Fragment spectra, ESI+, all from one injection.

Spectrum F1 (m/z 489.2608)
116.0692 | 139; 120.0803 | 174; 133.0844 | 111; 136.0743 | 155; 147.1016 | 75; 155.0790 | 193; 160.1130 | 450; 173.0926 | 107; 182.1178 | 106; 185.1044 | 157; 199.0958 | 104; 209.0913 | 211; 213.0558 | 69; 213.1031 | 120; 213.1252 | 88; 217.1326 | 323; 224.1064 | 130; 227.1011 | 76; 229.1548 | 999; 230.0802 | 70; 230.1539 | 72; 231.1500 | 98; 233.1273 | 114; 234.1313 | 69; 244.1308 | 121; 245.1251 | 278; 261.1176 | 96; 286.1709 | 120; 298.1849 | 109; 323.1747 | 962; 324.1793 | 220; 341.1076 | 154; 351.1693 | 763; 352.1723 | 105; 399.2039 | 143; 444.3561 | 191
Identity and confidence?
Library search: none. No formula scored well. Fragments with one fitting formula: 147.1016 C7H15O3+, 120.0803 C8H10N+. Often a marker: 120.0803 (phenylalanine immonium); isomers are possible. Retention time: 405 s.

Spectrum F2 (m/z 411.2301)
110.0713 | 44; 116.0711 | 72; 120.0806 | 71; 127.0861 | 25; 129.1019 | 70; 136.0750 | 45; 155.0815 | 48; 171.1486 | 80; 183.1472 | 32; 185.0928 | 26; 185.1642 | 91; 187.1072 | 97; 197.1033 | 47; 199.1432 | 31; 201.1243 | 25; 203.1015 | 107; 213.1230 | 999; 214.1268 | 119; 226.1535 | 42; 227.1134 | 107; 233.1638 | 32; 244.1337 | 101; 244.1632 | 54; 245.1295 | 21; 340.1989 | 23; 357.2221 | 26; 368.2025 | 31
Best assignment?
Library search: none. No formula scored well. Fragments with one fitting formula: 120.0806 C8H10N+, 116.0711 C5H10NO2+. Retention time: 226 s.

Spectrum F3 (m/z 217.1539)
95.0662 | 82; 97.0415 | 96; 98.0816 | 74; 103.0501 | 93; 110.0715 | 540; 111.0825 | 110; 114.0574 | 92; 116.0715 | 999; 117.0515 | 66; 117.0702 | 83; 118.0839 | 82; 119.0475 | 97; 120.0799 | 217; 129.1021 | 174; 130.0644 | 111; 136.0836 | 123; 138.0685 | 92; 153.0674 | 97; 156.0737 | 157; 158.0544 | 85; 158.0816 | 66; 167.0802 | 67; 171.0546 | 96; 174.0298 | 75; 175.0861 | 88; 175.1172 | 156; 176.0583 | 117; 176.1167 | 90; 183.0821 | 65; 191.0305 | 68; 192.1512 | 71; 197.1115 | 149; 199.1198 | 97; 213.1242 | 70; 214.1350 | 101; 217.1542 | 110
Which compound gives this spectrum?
Tentative composition C10H21N2O3+. This spectrum alone may not be enough to confirm it. Retention time: 105 s.

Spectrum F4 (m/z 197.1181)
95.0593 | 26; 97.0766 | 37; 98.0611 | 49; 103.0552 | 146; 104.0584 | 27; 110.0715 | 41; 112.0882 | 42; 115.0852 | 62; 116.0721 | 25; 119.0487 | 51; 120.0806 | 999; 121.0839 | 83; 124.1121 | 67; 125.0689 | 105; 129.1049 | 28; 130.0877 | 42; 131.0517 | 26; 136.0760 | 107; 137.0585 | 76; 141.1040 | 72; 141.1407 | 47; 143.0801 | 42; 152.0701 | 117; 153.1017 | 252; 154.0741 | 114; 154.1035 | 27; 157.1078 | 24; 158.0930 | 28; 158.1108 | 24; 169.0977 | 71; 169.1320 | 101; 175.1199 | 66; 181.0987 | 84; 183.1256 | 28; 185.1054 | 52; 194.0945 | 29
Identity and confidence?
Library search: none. No formula scored well. Fragments with one fitting formula: 136.0760 C8H10NO+, 120.0806 C8H10N+. Often a marker: 120.0806 (phenylalanine immonium); isomers are possible. Retention time: 146 s.

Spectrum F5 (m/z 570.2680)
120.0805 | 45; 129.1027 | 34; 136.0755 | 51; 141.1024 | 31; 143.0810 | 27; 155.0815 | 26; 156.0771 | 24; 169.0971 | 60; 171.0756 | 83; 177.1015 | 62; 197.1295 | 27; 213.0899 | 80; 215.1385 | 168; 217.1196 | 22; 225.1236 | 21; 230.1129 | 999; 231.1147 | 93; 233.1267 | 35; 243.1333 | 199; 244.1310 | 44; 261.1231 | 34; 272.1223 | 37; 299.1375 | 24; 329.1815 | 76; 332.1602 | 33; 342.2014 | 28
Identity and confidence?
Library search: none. No formula scored well. Fragments with one fitting formula: 171.0756 C7H11N2O3+, 136.0755 C8H10NO+. Retention time: 234 s.

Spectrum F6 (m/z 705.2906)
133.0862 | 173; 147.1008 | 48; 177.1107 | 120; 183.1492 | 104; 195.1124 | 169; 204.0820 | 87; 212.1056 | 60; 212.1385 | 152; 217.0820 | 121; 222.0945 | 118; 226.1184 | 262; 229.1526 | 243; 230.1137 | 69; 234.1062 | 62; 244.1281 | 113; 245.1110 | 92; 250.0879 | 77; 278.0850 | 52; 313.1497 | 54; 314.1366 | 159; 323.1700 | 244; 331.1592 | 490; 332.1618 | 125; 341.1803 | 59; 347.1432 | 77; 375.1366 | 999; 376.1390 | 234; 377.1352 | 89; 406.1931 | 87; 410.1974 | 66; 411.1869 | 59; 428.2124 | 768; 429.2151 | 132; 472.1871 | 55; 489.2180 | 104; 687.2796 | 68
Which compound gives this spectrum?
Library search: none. Tentative formulas, best first: C40H41N4O8+ (score 0.14, explains 100%). Fragments with one fitting formula: 133.0862 C6H13O3+. Often a marker: 133.0862 (polyethylene glycol unit); isomers are possible. Retention time: 387 s.

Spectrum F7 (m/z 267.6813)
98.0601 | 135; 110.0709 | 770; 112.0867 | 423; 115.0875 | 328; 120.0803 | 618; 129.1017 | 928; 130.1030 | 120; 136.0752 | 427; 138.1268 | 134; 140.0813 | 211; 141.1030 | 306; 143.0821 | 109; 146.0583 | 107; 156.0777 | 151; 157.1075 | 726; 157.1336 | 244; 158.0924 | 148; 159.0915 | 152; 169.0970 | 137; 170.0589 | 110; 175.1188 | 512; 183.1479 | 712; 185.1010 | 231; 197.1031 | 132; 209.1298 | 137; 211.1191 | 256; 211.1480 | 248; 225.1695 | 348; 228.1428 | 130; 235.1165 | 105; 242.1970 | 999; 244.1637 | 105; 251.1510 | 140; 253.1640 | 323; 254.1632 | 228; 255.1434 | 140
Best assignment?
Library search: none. No formula scored well. Retention time: 225 s.

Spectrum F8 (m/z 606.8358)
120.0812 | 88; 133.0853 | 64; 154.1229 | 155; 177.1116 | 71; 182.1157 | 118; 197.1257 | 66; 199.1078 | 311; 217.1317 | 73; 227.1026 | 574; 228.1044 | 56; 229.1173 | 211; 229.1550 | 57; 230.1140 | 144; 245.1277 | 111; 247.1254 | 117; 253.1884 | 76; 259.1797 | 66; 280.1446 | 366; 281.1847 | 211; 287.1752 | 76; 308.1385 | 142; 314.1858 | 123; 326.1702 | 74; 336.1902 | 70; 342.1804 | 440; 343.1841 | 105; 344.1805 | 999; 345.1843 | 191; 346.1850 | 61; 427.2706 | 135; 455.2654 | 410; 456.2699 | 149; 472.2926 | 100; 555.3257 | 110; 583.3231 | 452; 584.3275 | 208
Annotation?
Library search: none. No formula scored well. Fragments with one fitting formula: 154.1229 C9H16NO+, 120.0812 C8H10N+. Retention time: 426 s.

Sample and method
Mass spectrometer: maXis
Preparation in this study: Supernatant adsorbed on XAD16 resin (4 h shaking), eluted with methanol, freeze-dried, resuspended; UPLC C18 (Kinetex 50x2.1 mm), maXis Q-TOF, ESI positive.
Sample: medium: BHI liquid medium; run type: medium control; method: C18 reversed phase, ESI positive, maXis Q-TOF
Title: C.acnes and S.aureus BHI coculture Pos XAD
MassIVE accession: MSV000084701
